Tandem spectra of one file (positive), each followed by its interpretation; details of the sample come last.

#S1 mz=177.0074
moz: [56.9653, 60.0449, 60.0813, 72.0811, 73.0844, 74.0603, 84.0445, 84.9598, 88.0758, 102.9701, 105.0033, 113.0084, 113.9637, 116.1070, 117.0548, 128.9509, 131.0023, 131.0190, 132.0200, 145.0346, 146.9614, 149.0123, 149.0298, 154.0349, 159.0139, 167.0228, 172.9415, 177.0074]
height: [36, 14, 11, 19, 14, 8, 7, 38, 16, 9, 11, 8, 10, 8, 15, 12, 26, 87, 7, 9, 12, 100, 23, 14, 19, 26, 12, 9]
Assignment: Likely calcium adduct ion: CaC4H9O5+. This scan alone may not settle the call. Retention 0.3 min.

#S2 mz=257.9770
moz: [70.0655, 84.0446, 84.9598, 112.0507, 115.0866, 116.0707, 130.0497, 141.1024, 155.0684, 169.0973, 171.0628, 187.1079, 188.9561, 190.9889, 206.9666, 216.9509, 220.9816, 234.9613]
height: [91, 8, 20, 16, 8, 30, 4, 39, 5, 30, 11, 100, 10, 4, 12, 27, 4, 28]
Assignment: Reads as inorganic or metal-containing ion. This scan alone may not settle the call. Retention 0.3 min.

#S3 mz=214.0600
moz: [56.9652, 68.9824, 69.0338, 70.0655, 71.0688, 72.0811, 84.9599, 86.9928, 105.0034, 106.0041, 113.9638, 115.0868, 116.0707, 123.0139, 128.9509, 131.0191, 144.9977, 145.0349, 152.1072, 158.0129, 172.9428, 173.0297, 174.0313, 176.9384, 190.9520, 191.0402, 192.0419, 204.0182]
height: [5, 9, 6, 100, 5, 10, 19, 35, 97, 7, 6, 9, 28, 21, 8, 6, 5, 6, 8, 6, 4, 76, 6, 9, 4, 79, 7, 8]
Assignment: Low-mass fragments fit 69.0338 C4H5O+. No formula scored well. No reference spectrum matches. Retention 0.4 min.

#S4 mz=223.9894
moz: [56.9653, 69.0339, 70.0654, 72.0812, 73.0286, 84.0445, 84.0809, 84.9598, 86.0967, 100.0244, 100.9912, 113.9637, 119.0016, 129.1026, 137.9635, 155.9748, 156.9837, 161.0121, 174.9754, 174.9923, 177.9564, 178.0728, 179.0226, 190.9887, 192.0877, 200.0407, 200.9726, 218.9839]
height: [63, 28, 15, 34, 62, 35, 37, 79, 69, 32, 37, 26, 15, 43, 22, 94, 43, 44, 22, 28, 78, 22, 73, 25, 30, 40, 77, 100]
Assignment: Reads as inorganic or metal-containing ion. This scan alone may not settle the call. Retention 0.4 min.

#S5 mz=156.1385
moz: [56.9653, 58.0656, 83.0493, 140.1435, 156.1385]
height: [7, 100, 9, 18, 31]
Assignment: [M+H]+ of C9H17NO; best candidate, uncertain: Triacetonamine, CC1(C)CC(=O)CC(C)(C)N1. Retention 0.4 min.
Possible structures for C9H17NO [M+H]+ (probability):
63% Triacetonamine, CC1(C)CC(=O)CC(C)(C)N1
3% 2,2,6,6-tetramethylpiperidin-3-one, CC1(C)CCC(=O)C(C)(C)N1
34% none of these
Peak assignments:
156.1385 C9H18NO+ (precursor)
83.0493 C5H7O+ loss of C4H11N
58.0656 C3H8N+ loss of C6H10O

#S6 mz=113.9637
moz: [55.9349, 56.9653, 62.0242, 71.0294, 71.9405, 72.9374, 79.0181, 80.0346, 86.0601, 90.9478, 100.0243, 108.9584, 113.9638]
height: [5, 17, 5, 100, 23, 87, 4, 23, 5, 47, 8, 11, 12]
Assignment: Likely iron adduct ion: FeC2H4NO+. This scan alone may not settle the call. Retention 0.4 min.

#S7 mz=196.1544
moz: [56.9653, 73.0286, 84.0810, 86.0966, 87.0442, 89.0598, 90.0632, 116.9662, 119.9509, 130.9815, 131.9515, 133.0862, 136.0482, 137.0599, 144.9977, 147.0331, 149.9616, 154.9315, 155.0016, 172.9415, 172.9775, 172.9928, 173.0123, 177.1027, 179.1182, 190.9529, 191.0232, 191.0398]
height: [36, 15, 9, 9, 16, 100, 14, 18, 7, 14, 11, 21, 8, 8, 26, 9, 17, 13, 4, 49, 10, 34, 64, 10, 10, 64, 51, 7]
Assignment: [M+NH4]+ of C8H18O4; best candidate, uncertain: 2-[2-(2-Ethoxyethoxy)ethoxy]ethanol, CCOCCOCCOCCO. Much of the strong signal is not assigned to this ion. Retention 0.4 min.

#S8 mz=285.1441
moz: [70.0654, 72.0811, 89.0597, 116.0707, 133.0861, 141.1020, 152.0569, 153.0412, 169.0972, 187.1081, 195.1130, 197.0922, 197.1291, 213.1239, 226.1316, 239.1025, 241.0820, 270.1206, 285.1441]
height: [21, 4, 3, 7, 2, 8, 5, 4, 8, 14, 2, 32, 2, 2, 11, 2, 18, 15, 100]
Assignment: [M+H]+ of C13H20N2O5; best candidate, uncertain: Palythene, CC=CN=C1CC(O)(CO)CC(NCC(=O)O)=C1OC. Likely class: Carboxylic acids and derivatives. Retention 0.4 min.
Possible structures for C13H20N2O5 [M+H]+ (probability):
69% Palythene, CC=CN=C1CC(O)(CO)CC(NCC(=O)O)=C1OC
4% COC1=C(NCC(=O)O)CCCCCC1=NCC(=O)O
27% none of these
Peak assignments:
285.1441 C13H21N2O5+ (precursor)
270.1206 C12H18N2O5+•
241.0820 C10H13N2O5+ loss of C3H8
239.1025 C11H15N2O4+ loss of C2H6O
226.1316 C11H18N2O3+•
213.1239 C10H17N2O3+ loss of C3H4O2
197.1291 C10H17N2O2+ loss of C3H4O3
197.0922 C9H13N2O3+ loss of C4H8O2
195.1130 C10H15N2O2+ loss of C3H6O3
187.1081 C8H15N2O3+ loss of C5H6O2
169.0972 C8H13N2O2+
153.0412 C7H7NO3+•
141.1020 C7H13N2O+
133.0861 C6H13O3+
116.0707 C5H10NO2+
89.0597 C4H9O2+
72.0811 C4H10N+
70.0654 C4H8N+

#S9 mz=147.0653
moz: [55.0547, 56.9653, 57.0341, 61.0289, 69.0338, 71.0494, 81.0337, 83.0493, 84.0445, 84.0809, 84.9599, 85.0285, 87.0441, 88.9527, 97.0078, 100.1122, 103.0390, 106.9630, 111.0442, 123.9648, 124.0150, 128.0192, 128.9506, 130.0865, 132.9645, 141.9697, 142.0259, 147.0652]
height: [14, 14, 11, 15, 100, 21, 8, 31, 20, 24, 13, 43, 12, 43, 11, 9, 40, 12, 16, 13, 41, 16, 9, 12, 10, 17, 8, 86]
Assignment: Neutral losses: 2 H2O to 111.0442, C2H4O2 to 87.0441, CH2O2 + H2O to 83.0493. Low-mass fragments fit 103.0390 C4H7O3+, 87.0441 C4H7O2+, 85.0285 C4H5O2+, 84.0809 C5H10N+, 84.0445 C4H6NO+, 83.0493 C5H7O+, 81.0337 C5H5O+, 71.0494 C4H7O+, 69.0338 C4H5O+, 61.0289 C2H5O2+, 57.0341 C3H5O+, 55.0547 C4H7+. Often a marker: 84.0809 (lysine or pipecolate immonium), 84.0445 (glutamate or glutamine fragment); isomers are possible. No formula scored well. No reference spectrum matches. Retention 0.4 min.

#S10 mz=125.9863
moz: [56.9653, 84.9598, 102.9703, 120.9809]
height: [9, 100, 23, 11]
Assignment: Likely calcium adduct ion: CaC3H4NO2+. Retention 0.4 min.

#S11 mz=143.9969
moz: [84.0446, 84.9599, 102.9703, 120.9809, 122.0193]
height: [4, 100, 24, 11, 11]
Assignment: Reads as inorganic or metal-containing ion. Retention 0.5 min.

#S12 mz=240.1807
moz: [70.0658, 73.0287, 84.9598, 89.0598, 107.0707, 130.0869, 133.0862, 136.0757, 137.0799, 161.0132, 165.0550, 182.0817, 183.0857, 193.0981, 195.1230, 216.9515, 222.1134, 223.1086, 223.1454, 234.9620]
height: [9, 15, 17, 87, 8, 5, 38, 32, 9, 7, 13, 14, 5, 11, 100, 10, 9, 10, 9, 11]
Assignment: [M+NH4]+ of C10H22O5, probably 3,6,9,12-Tetraoxatetradecan-1-ol, CCOCCOCCOCCOCCO. Likely class: Organooxygen compounds. This scan alone may not settle the call. Retention 0.5 min.
Possible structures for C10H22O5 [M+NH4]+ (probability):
72% 3,6,9,12-Tetraoxatetradecan-1-ol, CCOCCOCCOCCOCCO
28% none of these
Peak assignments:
195.1230 C8H19O5+ loss of C2H7N
107.0707 C4H11O3+ (*OCCOCCO)
89.0598 C4H9O2+
73.0287 C3H5O2+

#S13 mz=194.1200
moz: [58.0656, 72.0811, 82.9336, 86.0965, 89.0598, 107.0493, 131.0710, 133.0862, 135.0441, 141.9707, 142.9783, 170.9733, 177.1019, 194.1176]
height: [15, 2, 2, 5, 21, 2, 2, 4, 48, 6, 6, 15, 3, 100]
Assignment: Ion C11H16NO2+, likely [M+H]+ of C11H15NO2; structure open. Retention 0.5 min.
Possible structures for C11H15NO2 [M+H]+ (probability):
20% Butyl 4-aminobenzoate, CCCCOC(=O)c1ccc(N)cc1
4% pentyl pyridine-4-carboxylate, CCCCCOC(=O)c1ccncc1
76% none of these
Peak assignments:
194.1176 C11H16NO2+ (precursor)
135.0441 C8H7O2+ loss of C3H9N
107.0493 C7H7O+ loss of C4H9NO
86.0965 C5H12N+
72.0811 C4H10N+
58.0656 C3H8N+

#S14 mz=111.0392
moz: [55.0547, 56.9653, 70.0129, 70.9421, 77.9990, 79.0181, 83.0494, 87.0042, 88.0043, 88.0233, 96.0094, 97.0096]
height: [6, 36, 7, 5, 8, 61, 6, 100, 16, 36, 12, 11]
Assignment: No formula scored well. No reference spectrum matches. Retention 0.5 min.

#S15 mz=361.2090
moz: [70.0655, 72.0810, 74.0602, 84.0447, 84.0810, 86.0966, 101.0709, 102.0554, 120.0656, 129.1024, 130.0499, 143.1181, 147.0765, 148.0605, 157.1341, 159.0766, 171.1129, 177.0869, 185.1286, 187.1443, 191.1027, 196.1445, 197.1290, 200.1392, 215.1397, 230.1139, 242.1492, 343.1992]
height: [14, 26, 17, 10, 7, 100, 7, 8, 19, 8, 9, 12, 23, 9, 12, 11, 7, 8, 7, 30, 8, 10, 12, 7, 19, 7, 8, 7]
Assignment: [M+H]+ of C15H28N4O6; a weak lead is Leu-Gln-Thr, CC(C)CC(N)C(=O)NC(CCC(N)=O)C(=O)NC(C(=O)O)C(C)O or something close to it. Retention 0.5 min.
Possible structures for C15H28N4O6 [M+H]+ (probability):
33% Leu-Gln-Thr, CC(C)CC(N)C(=O)NC(CCC(N)=O)C(=O)NC(C(=O)O)C(C)O
5% Leu-Thr-Gln, CC(C)CC(N)C(=O)NC(C(=O)NC(CCC(N)=O)C(=O)O)C(C)O
5% Ile-Gln-Thr, CCC(C)C(N)C(=O)NC(CCC(N)=O)C(=O)NC(C(=O)O)C(C)O
57% none of these
Peak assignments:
343.1992 C15H27N4O5+ loss of H2O
242.1492 C11H20N3O3+
230.1139 C9H16N3O4+
215.1397 C10H19N2O3+
200.1392 C9H18N3O2+
197.1290 C10H17N2O2+
196.1445 C10H18N3O+
191.1027 C7H15N2O4+
187.1443 C9H19N2O2+
185.1286 C9H17N2O2+
177.0869 C6H13N2O4+
171.1129 C8H15N2O2+
159.0766 C6H11N2O3+
157.1341 C8H17N2O+
148.0605 C5H10NO4+
147.0765 C5H11N2O3+
143.1181 C7H15N2O+
130.0499 C5H8NO3+
129.1024 C6H13N2O+
120.0656 C4H10NO3+
102.0554 C4H8NO2+
101.0709 C4H9N2O+
86.0966 C5H12N+
84.0810 C5H10N+
84.0447 C4H6NO+
74.0602 C3H8NO+
72.0810 C4H10N+
70.0655 C4H8N+

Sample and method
Source given for the study: environmental samples
Mass spectrometer: Q Exactive
Preparation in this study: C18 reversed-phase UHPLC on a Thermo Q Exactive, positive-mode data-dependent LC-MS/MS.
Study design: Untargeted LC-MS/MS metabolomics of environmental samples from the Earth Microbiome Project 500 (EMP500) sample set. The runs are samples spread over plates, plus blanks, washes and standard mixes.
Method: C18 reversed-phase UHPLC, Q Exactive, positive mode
Data set: EMP 500 Metabolomics
Tags: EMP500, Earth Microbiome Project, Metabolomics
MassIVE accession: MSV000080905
